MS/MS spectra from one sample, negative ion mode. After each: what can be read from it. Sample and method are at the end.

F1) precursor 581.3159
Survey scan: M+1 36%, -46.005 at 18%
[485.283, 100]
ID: Candidate ion formulas, none certain: C33H46N2O5P- (score 0.12, explains 70%). RT = 164 s Energy setting: 30.

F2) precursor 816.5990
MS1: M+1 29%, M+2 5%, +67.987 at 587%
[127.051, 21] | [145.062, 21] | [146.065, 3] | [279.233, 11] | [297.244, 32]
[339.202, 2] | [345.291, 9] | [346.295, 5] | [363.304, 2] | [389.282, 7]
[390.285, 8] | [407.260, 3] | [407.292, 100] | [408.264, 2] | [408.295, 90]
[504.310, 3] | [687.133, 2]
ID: Unknown. RT = 148 s Energy setting: 30.

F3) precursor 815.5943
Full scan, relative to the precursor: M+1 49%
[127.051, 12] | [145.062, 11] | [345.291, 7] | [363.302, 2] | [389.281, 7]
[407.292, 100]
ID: Ion formula probably C46H79N4O8-. RT = 146 s Energy setting: 30.
Peak assignments: m/z 407.292 C23H39N2O4-; m/z 389.281 C23H37N2O3-; m/z 345.291 C22H37N2O-; m/z 145.062 C5H9N2O3-; m/z 127.051 C5H7N2O2-

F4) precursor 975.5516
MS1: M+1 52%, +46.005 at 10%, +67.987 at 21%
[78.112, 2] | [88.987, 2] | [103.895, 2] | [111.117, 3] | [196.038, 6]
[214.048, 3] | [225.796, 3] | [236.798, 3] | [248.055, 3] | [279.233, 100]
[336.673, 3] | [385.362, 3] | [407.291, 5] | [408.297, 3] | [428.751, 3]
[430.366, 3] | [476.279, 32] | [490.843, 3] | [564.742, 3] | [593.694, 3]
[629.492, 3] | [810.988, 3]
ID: Ion formula probably C46H86N2NaO14P2-. Another ion of the same compound would help confirm this. RT = 154 s Energy setting: 30.
Peak assignments: m/z 279.233 C18H31O2-

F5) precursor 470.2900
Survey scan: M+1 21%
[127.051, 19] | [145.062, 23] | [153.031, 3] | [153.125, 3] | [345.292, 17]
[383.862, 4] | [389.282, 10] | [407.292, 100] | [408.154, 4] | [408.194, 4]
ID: No annotation. RT = 151 s Energy setting: 30.

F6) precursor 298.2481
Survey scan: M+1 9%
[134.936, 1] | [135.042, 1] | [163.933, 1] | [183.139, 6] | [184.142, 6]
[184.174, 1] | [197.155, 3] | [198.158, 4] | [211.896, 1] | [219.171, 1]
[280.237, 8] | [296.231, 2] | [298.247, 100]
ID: Ion formula probably C18H33O3-. What was isolated is the M+1 isotope of that ion. RT = 148 s Energy setting: 30.

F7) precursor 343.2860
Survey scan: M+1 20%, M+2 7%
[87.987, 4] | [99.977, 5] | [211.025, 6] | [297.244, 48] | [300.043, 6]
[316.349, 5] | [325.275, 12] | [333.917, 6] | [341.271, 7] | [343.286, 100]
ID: The ion is C20H39O4-. A better scan would help confirm this. RT = 165 s Energy setting: 30.
Peak assignments: m/z 343.286 C20H39O4- (precursor); m/z 325.275 C20H37O3- loss of H2O; m/z 297.244 C18H33O3- loss of C2H6O
Structure candidates for C20H40O4 [M-H]-, most likely first: ethyl 10,18-dihydroxyoctadecanoate, CCOC(=O)CCCCCCCCC(O)CCCCCCCCO, p=0.11; ethyl 9,18-dihydroxyoctadecanoate, CCOC(=O)CCCCCCCC(O)CCCCCCCCCO, p=0.06; 10,20-Dihydroxyeicosanoic acid, O=C(O)CCCCCCCCC(O)CCCCCCCCCCO, p=0.03; other, p=0.80

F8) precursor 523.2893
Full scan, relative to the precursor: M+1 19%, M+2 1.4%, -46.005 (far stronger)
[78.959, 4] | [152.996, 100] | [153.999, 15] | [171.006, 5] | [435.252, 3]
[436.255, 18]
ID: The ion is C24H45NO9P-. Likely class: Glycerophospholipids. What was isolated is the M+1 isotope of that ion. RT = 148 s Energy setting: 30.

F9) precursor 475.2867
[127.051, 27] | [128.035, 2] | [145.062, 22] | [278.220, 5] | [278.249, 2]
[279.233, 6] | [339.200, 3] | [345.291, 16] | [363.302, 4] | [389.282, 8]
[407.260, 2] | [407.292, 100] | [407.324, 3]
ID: Candidate ion formulas, none certain: C23H43N2O6S- (score 0.21, explains 83%). RT = 159 s Energy setting: 30.

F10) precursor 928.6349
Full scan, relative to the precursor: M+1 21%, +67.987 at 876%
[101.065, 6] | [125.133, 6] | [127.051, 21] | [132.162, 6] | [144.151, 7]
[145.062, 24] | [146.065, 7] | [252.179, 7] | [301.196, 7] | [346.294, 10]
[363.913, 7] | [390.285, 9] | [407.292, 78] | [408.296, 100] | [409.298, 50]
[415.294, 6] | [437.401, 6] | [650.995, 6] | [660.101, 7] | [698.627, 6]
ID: No confident match or formula. RT = 151 s Energy setting: 30.

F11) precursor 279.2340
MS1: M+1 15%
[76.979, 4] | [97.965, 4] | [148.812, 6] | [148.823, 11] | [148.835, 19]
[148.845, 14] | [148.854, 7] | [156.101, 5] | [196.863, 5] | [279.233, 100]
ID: Ion formula probably C18H31O2-. A better scan would help confirm this. RT = 145 s Energy setting: 30.

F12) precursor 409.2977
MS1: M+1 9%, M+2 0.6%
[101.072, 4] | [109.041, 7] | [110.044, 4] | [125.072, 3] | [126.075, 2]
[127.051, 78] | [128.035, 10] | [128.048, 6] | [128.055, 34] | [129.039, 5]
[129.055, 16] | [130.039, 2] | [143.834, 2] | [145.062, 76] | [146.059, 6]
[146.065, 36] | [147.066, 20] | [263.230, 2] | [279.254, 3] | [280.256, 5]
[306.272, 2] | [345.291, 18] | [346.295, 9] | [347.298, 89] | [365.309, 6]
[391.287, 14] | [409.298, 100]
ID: Losses from the precursor: H2O to 391.287. RT = 152 s Energy setting: 30.

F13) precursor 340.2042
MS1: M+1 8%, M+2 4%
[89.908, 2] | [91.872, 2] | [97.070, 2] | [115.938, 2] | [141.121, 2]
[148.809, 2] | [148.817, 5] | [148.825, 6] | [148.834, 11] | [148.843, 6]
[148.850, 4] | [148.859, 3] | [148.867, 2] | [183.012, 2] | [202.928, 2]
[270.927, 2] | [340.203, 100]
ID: Ion formula probably C19H31O3S-. What was isolated is the M+1 isotope of that ion. RT = 163 s Energy setting: 30.

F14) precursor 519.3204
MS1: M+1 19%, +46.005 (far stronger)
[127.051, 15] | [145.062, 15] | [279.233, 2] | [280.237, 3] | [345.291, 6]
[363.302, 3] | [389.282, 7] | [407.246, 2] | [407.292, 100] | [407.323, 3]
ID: Candidate ion formulas, none certain: C27H43N4O6- (score 0.25, explains 86%). RT = 150 s Energy setting: 30.

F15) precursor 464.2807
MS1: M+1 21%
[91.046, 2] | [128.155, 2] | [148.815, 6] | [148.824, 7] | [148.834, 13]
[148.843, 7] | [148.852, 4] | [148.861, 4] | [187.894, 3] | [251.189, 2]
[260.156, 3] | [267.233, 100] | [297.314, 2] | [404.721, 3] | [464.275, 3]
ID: Likely the lipid LPE 17:1 (C22H44NO7P, [M-H]-). A better scan would help confirm this. RT = 160 s Energy setting: 30.
Peak assignments: m/z 464.275 C22H43NO7P- (precursor); m/z 267.233 C17H31O2-

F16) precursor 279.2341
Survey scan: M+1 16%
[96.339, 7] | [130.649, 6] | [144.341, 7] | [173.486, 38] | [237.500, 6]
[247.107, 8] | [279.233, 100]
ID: Ion formula probably C18H31O2-. A better scan would help confirm this. RT = 152 s Energy setting: 30.

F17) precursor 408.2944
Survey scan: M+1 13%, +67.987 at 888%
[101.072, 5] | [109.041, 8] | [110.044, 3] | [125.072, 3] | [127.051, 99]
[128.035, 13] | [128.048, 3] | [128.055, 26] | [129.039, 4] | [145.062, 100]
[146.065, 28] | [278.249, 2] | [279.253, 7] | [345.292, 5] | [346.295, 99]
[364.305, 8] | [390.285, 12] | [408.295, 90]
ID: Likely the lipid FA 18:2 amide of glutamine (C23H40N2O4, [M-H]-). What was isolated is the M+1 isotope of that ion. RT = 152 s Energy setting: 30.

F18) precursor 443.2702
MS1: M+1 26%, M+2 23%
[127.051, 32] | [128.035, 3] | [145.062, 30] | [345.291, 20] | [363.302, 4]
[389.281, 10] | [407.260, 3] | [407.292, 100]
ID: Likely the lipid FA 18:2 amide of glutamine (C23H40N2O4, [M+Cl]-). RT = 148 s Energy setting: 30.
Peak assignments: m/z 407.292 C23H39N2O4- loss of HCl; m/z 389.281 C23H37N2O3- loss of H3ClO; m/z 363.302 C22H39N2O2- loss of CHClO2; m/z 345.291 C22H37N2O- loss of CH3ClO3; m/z 145.062 C5H9N2O3-; m/z 127.051 C5H7N2O2-

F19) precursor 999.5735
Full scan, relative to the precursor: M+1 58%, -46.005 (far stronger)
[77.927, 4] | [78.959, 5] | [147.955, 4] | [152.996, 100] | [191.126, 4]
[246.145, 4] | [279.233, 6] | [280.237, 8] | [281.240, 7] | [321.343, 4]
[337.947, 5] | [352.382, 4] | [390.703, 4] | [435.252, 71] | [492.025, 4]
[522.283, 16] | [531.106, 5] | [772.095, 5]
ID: Ion formula probably C47H89N2O16P2-. Another ion of the same compound would help confirm this. RT = 147 s Energy setting: 30.
Peak assignments: m/z 337.947 C8H6NO10P2-; m/z 279.233 C18H31O2-; m/z 152.996 C3H6O5P-; m/z 78.959 O3P-

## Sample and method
Species: Helicoverpa armigera
MS platform: Thermo Fusion Tribrid Orbitrap
Time: mid response (12-24 h)
Method: negative mode
Material: whole larvae
Treatment: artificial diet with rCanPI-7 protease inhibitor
Medium: artificial diet
Sample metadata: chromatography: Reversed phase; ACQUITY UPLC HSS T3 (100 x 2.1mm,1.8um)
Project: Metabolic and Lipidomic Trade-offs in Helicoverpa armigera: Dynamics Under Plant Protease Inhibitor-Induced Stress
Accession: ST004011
